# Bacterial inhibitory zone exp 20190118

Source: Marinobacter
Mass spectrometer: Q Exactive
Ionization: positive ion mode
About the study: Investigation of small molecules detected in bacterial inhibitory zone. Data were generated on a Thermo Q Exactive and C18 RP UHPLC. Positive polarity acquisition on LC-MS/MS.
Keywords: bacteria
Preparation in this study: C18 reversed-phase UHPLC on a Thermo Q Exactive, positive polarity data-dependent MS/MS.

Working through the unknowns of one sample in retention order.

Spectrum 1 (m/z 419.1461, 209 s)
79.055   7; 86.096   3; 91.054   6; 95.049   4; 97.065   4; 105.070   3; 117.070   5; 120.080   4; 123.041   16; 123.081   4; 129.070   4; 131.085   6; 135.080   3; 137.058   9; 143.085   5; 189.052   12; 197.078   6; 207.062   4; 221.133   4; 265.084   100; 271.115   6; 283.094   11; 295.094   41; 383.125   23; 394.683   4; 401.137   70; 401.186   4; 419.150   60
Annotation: Tentative formulas, best first: C23H24NaO6+, score 0.46; C20H23N2O8+, score 0.41. Neutral losses: H2O to 401.137, 2 H2O to 383.125. By mass alone: 117.070 C9H9+, 79.055 C6H7+.

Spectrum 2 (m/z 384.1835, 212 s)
79.055   4; 81.070   3; 91.054   9 "C7H7+"; 97.065   4 "C6H9O+"; 105.070   4 "C8H9+"; 107.049   27 "C7H7O+"; 117.070   6 "C9H9+"; 119.049   38 "C8H7O+"; 121.065   12 "C8H9O+"; 124.112   6; 137.060   55 "C8H9O2+"; 157.101   4; 169.134   5; 197.097   7 "C14H13O+"; 209.096   5 "C15H13O+"; 213.091   56 "C14H13O2+"; 223.076   4; 225.091   34 "C15H13O2+"; 227.107   5 "C15H15O2+"; 237.091   31 "C16H13O2+"; 241.086   32 "C15H13O3+"; 243.102   6 "C15H15O3+"; 313.122   31 "C22H17O2+ (loss of H9NO3)"; 331.133   100 "C22H19O3+ (loss of 2 H2O + NH3)"; 331.194   4; 349.143   7 "C22H21O4+ (loss of H2O + NH3)"; 349.201   4; 384.187   15
Annotation: [M+NH4]+ of C22H22O5; a weak lead is 2,6-bis[[2-hydroxy-3-(hydroxymethyl)phenyl]methyl]phenol, OCc1cccc(Cc2cccc(Cc3cccc(CO)c3O)c2O)c1O or something close to it. Confidence 0.51.
Candidates for C22H22O5 [M+NH4]+, with the chance of each: 2,6-bis[[2-hydroxy-3-(hydroxymethyl)phenyl]methyl]phenol, OCc1cccc(Cc2cccc(Cc3cccc(CO)c3O)c2O)c1O 27%; something else 73%

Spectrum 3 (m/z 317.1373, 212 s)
81.070   6 "C6H9+"; 91.055   10 "C7H7+"; 93.070   6 "C7H9+"; 95.049   5 "C6H7O+"; 105.034   17 "C7H5O+"; 105.070   5 "C8H9+"; 109.065   5 "C7H9O+"; 111.044   5 "C6H7O2+"; 117.070   7 "C9H9+"; 119.086   5 "C9H11+"; 121.065   4 "C8H9O+"; 129.070   5 "C10H9+"; 131.085   6 "C10H11+"; 133.065   6 "C9H9O+"; 137.059   5 "C8H9O2+"; 141.070   5 "C11H9+"; 143.086   7 "C11H11+"; 145.101   5 "C11H13+"; 155.086   6 "C12H11+"; 157.065   8 "C11H9O+"; 190.086   7; 199.983   6; 218.081   5; 263.143   5; 276.157   9; 281.153   6; 299.164   9; 317.136   100 "C16H22NaO5+ (precursor)"
Annotation: Tentative composition C16H22NaO5+. This ion alone may not settle the call. Confidence 0.73.

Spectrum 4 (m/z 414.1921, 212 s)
91.054   5 "C7H7+"; 107.049   18 "C7H7O+"; 119.049   19 "C8H7O+"; 121.065   10 "C8H9O+"; 135.044   9 "C8H7O2+"; 137.060   100 "C8H9O2+"; 145.065   5 "C10H9O+"; 149.060   6 "C9H9O2+"; 167.070   22 "C9H11O3+"; 169.101   3; 179.086   5 "C14H11+"; 197.096   12 "C14H13O+"; 207.081   5 "C15H11O+"; 209.096   5 "C15H13O+"; 213.091   5 "C14H13O2+"; 225.091   62 "C15H13O2+"; 237.091   54 "C16H13O2+"; 239.107   4; 243.102   5 "C15H15O3+"; 253.086   10 "C16H13O3+"; 255.102   30 "C16H15O3+"; 273.113   5 "C16H17O4+"; 315.139   3; 331.133   13 "C22H19O3+ (loss of CH9NO3)"; 343.133   49 "C23H19O3+ (loss of H9NO3)"; 361.144   19 "C23H21O4+ (loss of 2 H2O + NH3)"; 379.155   3; 414.194   15 "C23H28NO6+ (precursor)"
Annotation: [M+NH4]+ of C23H24O6; a weak lead is OCc1cc(CO)c(O)c(Cc2cc(Cc3cccc(CO)c3O)ccc2O)c1 or something close to it. Confidence 0.51.

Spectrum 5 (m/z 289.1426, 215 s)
81.070   6 "C6H9+"; 90.977   27; 91.054   10 "C7H7+"; 93.070   6 "C7H9+"; 95.049   6 "C6H7O+"; 97.065   9 "C6H9O+"; 99.044   6 "C5H7O2+"; 105.034   16 "C7H5O+"; 105.070   6 "C8H9+"; 113.060   6 "C6H9O2+"; 117.070   11 "C9H9+"; 123.081   6 "C8H11O+"; 129.070   12 "C10H9+"; 131.086   7 "C10H11+"; 136.022   6; 143.086   6 "C11H11+"; 154.159   18; 155.086   7 "C12H11+"; 167.085   9 "C13H11+"; 183.081   6 "C13H11O+"; 193.101   6 "C15H13+ (loss of C2H8O4)"; 198.185   6; 220.935   10; 226.180   40; 244.192   9; 253.122   10 "C17H17O2+ (loss of 2 H2O)"; 271.135   6 "C17H19O3+ (loss of H2O)"; 289.142   100 "C17H21O4+ (precursor)"
Annotation: Likely formula C17H20O4 ([M+H]+, ion C17H21O4+). Confidence 0.78.

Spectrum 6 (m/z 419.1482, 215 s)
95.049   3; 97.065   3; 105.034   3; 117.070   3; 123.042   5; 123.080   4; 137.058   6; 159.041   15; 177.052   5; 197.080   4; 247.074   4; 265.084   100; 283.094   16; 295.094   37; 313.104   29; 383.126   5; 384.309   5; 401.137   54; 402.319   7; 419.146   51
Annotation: Tentative formulas, best first: C23H24NaO6+, score 0.38. Neutral losses: H2O to 401.137.

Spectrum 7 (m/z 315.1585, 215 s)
79.054   3 "C6H7+"; 81.070   4 "C6H9+"; 91.054   4 "C7H7+"; 93.070   4 "C7H9+"; 95.086   3 "C7H11+"; 97.065   6 "C6H9O+"; 99.044   3 "C5H7O2+"; 105.034   12 "C7H5O+"; 105.070   4 "C8H9+"; 107.049   4 "C7H7O+"; 107.085   4 "C8H11+"; 117.070   5 "C9H9+"; 119.086   3 "C9H11+"; 123.080   3 "C8H11O+"; 129.069   5 "C10H9+"; 131.086   10 "C10H11+"; 143.086   4 "C11H11+"; 147.080   4 "C10H11O+"; 181.101   3 "C14H13+"; 183.006   12; 244.141   6; 252.138   16; 262.094   4; 262.152   4; 270.148   4; 280.163   6; 297.148   4 "C19H21O3+ (loss of H2O)"; 315.156   100 "C19H23O4+ (precursor)"
Annotation: The ion is C19H23O4+. Confidence 0.95.

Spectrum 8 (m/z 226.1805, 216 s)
79.055   3 "C6H7+"; 81.070   3 "C6H9+"; 84.960   11; 93.070   2 "C7H9+"; 95.086   3 "C7H11+"; 99.081   4 "C6H11O+"; 100.112   8 "C6H14N+"; 107.085   4 "C8H11+"; 110.105   3; 114.091   11 "C6H12NO+"; 117.980   3; 121.101   7 "C9H13+"; 127.076   10 "C7H11O2+ (loss of C6H13N)"; 128.107   6 "C7H14NO+ (loss of C6H10O)"; 135.117   5 "C10H15+ (loss of C3H9NO2)"; 142.123   6 "C8H16NO+ (loss of C5H8O)"; 143.997   5; 145.101   2 "C11H13+ (loss of C2H11NO2)"; 150.136   11; 153.128   2 "C10H17O+ (loss of C3H7NO)"; 161.970   2; 162.007   13; 163.112   4 "C11H15O+ (loss of C2H9NO)"; 179.993   3; 180.089   2; 198.185   39 "C12H24NO+ (loss of CO)"; 208.169   5 "C13H22NO+ (loss of H2O)"; 226.180   100 "C13H24NO2+ (precursor)"
Annotation: Likely formula C13H23NO2 ([M+H]+, ion C13H24NO2+). Confidence 0.80.

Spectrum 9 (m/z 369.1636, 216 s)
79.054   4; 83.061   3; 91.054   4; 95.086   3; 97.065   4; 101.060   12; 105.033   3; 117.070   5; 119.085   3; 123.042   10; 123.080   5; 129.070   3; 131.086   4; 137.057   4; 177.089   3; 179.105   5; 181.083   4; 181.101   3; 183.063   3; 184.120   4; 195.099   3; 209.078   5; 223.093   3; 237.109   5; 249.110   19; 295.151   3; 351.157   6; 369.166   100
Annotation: By mass alone: 131.086 C10H11+, 95.086 C7H11+, 91.054 C7H7+, 83.061 C4H7N2+, 79.054 C6H7+. Often a marker: 91.054 (benzyl or tropylium); isomers are possible.

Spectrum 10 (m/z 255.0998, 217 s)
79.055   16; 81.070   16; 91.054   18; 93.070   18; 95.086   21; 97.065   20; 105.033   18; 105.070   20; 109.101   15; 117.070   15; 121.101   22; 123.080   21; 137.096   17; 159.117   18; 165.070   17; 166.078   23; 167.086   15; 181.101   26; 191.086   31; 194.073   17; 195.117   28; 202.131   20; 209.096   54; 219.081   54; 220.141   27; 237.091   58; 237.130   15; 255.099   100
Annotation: Tentative formulas, best first: C16H15O3+, score 0.87. Under C16H15O3+: fragments: 237.091 C16H13O2+, 219.081 C16H11O+, 209.096 C15H13O+, 191.086 C15H11+, 181.101 C14H13+, 167.086 C13H11+, 165.070 C13H9+, 123.080 C8H11O+, 117.070 C9H9+, 105.070 C8H9+, 105.033 C7H5O+, 97.065 C6H9O+, 93.070 C7H9+, 91.054 C7H7+, 81.070 C6H9+, 79.055 C6H7+. Neutral losses: CH2O2 + H2O to 191.086, C2H2O3 to 181.101.

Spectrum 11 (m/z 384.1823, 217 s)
107.049   29 "C7H7O+"; 121.065   6 "C8H9O+"; 137.060   4 "C8H9O2+"; 223.075   6 "C15H11O2+"; 225.091   13 "C15H13O2+"; 237.091   16 "C16H13O2+"; 241.086   4; 243.102   5 "C15H15O3+"; 313.122   27 "C22H17O2+ (loss of H9NO3)"; 331.133   100 "C22H19O3+ (loss of 2 H2O + NH3)"
Annotation: [M+NH4]+ of C22H22O5; a weak lead is 2,6-bis[[2-hydroxy-3-(hydroxymethyl)phenyl]methyl]phenol, OCc1cccc(Cc2cccc(Cc3cccc(CO)c3O)c2O)c1O or something close to it. Confidence 0.51.
Candidates for C22H22O5 [M+NH4]+, with the chance of each: 2,6-bis[[2-hydroxy-3-(hydroxymethyl)phenyl]methyl]phenol, OCc1cccc(Cc2cccc(Cc3cccc(CO)c3O)c2O)c1O 41%; 2,4-bis[[4-hydroxy-3-(hydroxymethyl)phenyl]methyl]phenol, OCc1cc(Cc2ccc(O)c(Cc3ccc(O)c(CO)c3)c2)ccc1O 9%; something else 50%

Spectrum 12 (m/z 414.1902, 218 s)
91.054   11 "C7H7+"; 107.049   15 "C7H7O+"; 119.049   25 "C8H7O+"; 121.065   9 "C8H9O+"; 137.060   100 "C8H9O2+"; 149.060   6 "C9H9O2+"; 167.071   25 "C9H11O3+"; 169.101   7 "C13H13+"; 179.086   4 "C14H11+"; 197.096   15 "C14H13O+"; 209.096   9 "C15H13O+"; 213.091   5 "C14H13O2+"; 219.081   12 "C16H11O+"; 225.091   77 "C15H13O2+"; 227.107   4; 237.091   86 "C16H13O2+"; 239.106   4; 241.086   4 "C15H13O3+"; 243.103   13 "C15H15O3+"; 253.087   8 "C16H13O3+"; 255.102   70 "C16H15O3+"; 273.112   32 "C16H17O4+"; 325.123   6 "C23H17O2+ (loss of H11NO4)"; 331.134   10 "C22H19O3+ (loss of CH9NO3)"; 343.133   40 "C23H19O3+ (loss of H9NO3)"; 361.145   21 "C23H21O4+ (loss of 2 H2O + NH3)"; 379.154   4 "C23H23O5+ (loss of H2O + NH3)"; 414.193   24 "C23H28NO6+ (precursor)"
Annotation: [M+NH4]+ of C23H24O6; a weak lead is OCc1cc(CO)c(O)c(Cc2cc(Cc3cccc(CO)c3O)ccc2O)c1 or something close to it. Confidence 0.51.

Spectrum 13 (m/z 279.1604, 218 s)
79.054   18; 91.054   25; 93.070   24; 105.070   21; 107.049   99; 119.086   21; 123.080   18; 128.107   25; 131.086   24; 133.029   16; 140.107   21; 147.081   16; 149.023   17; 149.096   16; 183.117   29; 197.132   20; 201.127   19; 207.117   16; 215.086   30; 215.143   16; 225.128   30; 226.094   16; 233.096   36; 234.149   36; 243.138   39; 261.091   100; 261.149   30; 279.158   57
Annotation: Neutral losses: H2O to 261.149, 2 H2O to 243.138, 3 H2O to 225.128, CH2O2 + H2O to 215.143. By mass alone: 131.086 C10H11+, 119.086 C9H11+, 105.070 C8H9+, 93.070 C7H9+, 91.054 C7H7+, 79.054 C6H7+. Often a marker: 91.054 (benzyl or tropylium); isomers are possible.

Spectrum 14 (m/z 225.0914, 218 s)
91.054   28 "C7H7+"; 95.086   4; 107.086   6; 109.101   7; 119.049   100 "C8H7O+"; 119.085   6; 131.049   21 "C9H7O+ (loss of C6H6O)"; 132.057   5; 137.060   25 "C8H9O2+ (loss of C7H4)"; 141.070   10 "C11H9+ (loss of C4H4O2)"; 149.133   32; 154.078   10; 155.086   5 "C12H11+ (loss of C3H2O2)"; 167.085   5 "C13H11+ (loss of C2H2O2)"; 169.101   13 "C13H13+ (loss of C2O2)"; 171.080   7 "C12H11O+ (loss of C3H2O)"; 178.078   7; 179.086   27 "C14H11+ (loss of CH2O2)"; 181.065   5 "C13H9O+ (loss of C2H4O)"; 182.073   15; 183.080   4; 189.164   4; 195.080   4 "C14H11O+ (loss of CH2O)"; 197.096   31 "C14H13O+ (loss of CO)"; 207.081   15 "C15H11O+ (loss of H2O)"; 208.088   4; 210.068   6; 225.091   98 "C15H13O2+ (precursor)"
Annotation: Likely formula C15H12O2 ([M+H]+, ion C15H13O2+). Confidence 0.76.

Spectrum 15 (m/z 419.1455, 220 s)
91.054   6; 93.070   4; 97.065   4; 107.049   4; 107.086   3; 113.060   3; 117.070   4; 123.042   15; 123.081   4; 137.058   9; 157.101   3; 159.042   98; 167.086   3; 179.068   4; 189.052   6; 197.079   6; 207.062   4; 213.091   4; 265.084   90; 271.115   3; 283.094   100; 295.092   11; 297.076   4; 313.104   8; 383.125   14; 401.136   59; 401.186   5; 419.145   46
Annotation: Tentative formulas, best first: C23H24NaO6+, score 0.64. Under C23H24NaO6+: peaks explained: 401.136 C23H22NaO5+, 313.104 C16H18NaO5+, 295.092 C16H16NaO4+, 197.079 C8H14NaO4+, 189.052 C9H10NaO3+, 159.042 C8H8NaO2+, 137.058 C6H10NaO2+, 123.042 C5H8NaO2+, 117.070 C9H9+, 107.049 C7H7O+, 97.065 C6H9O+, 91.054 C7H7+. Neutral losses: H2O to 401.136, 2 H2O to 383.125.
